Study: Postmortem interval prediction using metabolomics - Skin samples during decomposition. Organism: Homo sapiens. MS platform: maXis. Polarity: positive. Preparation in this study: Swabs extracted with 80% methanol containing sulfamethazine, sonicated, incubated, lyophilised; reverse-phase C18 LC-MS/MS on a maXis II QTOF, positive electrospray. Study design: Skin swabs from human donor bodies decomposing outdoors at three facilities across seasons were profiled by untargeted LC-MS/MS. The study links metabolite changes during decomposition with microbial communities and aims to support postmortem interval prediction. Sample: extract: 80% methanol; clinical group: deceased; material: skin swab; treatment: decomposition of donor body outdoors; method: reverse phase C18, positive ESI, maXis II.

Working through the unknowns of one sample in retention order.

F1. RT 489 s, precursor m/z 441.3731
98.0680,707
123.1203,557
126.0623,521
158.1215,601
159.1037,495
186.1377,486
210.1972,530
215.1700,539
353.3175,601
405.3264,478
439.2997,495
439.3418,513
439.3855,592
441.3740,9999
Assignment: Ion formula probably C30H49O2+. This scan alone may not settle the call.

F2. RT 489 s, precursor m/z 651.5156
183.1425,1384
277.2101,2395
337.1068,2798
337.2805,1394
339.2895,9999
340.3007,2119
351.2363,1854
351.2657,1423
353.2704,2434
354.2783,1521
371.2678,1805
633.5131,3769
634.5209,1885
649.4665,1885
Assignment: Ion formula probably C39H71O7+. (p = 0.79).
Peak formulas, by exact mass: 633.5131 = C39H69O6+ loss of H2O; 353.2704 = C21H37O4+; 351.2657 = C25H35O+; 351.2363 = C17H35O7+; 339.2895 = C21H39O3+

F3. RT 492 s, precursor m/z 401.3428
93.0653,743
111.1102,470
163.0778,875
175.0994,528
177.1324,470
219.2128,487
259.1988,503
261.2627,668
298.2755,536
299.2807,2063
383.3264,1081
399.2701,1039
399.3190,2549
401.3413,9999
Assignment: Ion formula probably C27H45O2+. This scan alone may not settle the call.
